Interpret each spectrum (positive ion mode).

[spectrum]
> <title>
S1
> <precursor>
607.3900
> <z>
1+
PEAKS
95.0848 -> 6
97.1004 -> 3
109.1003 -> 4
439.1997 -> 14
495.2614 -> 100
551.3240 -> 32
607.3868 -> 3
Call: C38H56O4P+; most likely C38H55O4P as [M+H]+. No structure assigned. (p = 0.80). Observed at 2109 s.
Structure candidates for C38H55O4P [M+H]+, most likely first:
CC(C)(C)c1ccc(OP(=O)(Oc2ccc(C(C)(C)C)cc2C(C)(C)C)Oc2ccc(C(C)(C)C)cc2C(C)(C)C)cc1 (in silico), p=15%
(2-tert-butylphenyl) bis(2,4-ditert-butylphenyl) phosphate, CC(C)(C)c1ccc(OP(=O)(Oc2ccccc2C(C)(C)C)Oc2ccc(C(C)(C)C)cc2C(C)(C)C)c(C(C)(C)C)c1, p=6%
something else, p=79%
Peak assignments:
607.3868 = C38H56O4P+ precursor
551.3240 = C34H48O4P+ loss of C4H8
495.2614 = C30H40O4P+ loss of C8H16
439.1997 = C26H32O4P+ loss of C12H24
95.0848 = C7H11+

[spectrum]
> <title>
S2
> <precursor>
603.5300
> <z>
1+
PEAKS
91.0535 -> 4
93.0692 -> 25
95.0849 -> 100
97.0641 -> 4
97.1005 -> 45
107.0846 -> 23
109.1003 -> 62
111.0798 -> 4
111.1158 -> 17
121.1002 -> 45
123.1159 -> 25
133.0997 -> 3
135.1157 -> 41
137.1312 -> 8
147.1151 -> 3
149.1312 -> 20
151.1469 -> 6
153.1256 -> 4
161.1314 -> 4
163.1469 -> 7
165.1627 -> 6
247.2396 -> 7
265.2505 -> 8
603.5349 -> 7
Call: C39H71O4+; most likely C39H72O5 as [M+H-H2O]+. No structure assigned. (p = 0.90). Observed at 2145 s.
Peak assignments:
603.5349 = C39H71O4+ precursor
265.2505 = C18H33O+
247.2396 = C18H31+
165.1627 = C12H21+
163.1469 = C12H19+
161.1314 = C12H17+
151.1469 = C11H19+
149.1312 = C11H17+
137.1312 = C10H17+
135.1157 = C10H15+
123.1159 = C9H15+
121.1002 = C9H13+
111.1158 = C8H15+
111.0798 = C7H11O+
109.1003 = C8H13+
107.0846 = C8H11+
97.1005 = C7H13+
95.0849 = C7H11+
93.0692 = C7H9+
91.0535 = C7H7+

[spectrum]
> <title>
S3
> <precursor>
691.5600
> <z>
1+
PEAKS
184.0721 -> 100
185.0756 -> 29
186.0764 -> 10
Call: Tentative composition C38H78N2O6P+. What was isolated is the M+2 isotope of that ion. (p = 0.63). Observed at 2066 s.

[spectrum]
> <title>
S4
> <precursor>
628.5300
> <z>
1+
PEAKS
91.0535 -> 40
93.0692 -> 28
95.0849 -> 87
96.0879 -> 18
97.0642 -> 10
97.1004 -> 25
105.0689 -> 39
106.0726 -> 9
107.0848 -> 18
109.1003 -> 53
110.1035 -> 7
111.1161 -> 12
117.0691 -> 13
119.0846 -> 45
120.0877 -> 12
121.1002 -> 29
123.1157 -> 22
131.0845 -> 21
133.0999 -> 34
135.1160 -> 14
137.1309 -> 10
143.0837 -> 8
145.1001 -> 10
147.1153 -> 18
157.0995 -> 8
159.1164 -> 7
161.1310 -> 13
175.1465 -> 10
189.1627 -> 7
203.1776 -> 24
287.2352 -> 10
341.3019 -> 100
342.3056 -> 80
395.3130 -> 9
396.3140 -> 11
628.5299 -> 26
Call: Fragments with one fitting formula: 161.1310 C12H17+, 159.1164 C12H15+, 157.0995 C12H13+, 147.1153 C11H15+, 145.1001 C11H13+, 143.0837 C11H11+, 137.1309 C10H17+, 135.1160 C10H15+, 133.0999 C10H13+, 131.0845 C10H11+, 123.1157 C9H15+, 121.1002 C9H13+, 119.0846 C9H11+, 117.0691 C9H9+, 111.1161 C8H15+, 109.1003 C8H13+, 107.0848 C8H11+, 105.0689 C8H9+, 97.1004 C7H13+, 95.0849 C7H11+, 93.0692 C7H9+, 91.0535 C7H7+. Observed at 2115 s.

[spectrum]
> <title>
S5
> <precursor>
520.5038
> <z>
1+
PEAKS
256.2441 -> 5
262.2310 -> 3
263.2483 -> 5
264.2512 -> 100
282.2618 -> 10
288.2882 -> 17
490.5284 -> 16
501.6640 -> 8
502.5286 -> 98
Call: Ion formula C34H66NO2+; adduct and structure open. This scan alone may not settle the call. Much of the strong signal is not assigned to this ion. Observed at 2336 s.

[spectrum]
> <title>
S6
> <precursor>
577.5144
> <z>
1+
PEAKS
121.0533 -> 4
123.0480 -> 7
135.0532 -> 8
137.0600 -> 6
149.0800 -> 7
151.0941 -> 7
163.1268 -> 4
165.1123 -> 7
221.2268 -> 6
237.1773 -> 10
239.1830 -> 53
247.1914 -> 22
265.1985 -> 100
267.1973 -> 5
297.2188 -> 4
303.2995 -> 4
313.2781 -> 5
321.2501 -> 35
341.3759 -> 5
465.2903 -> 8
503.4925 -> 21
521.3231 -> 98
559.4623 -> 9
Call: Ion formula C37H69O4+; adduct and structure open. This scan alone may not settle the call. Observed at 2060 s.

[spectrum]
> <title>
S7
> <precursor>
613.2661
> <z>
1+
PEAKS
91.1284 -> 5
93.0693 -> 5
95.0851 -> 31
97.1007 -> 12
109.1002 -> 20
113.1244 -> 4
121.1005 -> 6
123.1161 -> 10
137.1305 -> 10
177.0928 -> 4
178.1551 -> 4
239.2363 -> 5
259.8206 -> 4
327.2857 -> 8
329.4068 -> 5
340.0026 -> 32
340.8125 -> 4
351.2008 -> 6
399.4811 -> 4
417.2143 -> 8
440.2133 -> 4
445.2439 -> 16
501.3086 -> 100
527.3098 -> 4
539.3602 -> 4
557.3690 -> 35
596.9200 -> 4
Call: Fragments with one fitting formula: 123.1161 C9H15+, 121.1005 C9H13+, 109.1002 C8H13+, 97.1007 C7H13+, 95.0851 C7H11+. Observed at 2144 s.

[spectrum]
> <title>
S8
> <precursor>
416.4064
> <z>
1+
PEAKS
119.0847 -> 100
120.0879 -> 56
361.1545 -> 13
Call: Tentative composition C25H54NO3+. (p = 0.60). Observed at 1986 s.
Peak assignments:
119.0847 = C9H11+

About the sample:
Species: Homo sapiens
Mass spectrometer: LTQ Orbitrap Velos
Study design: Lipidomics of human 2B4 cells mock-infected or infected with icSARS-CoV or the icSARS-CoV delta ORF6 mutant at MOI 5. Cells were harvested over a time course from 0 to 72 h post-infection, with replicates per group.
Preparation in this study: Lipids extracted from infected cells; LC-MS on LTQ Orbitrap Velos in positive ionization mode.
Run details: dose: MOI 5; treatment: mock infection; strain: 2B4; material: cells; method: lipidomics, positive ionization, LTQ Orbitrap Velos; time: 72 h post-infection
Study: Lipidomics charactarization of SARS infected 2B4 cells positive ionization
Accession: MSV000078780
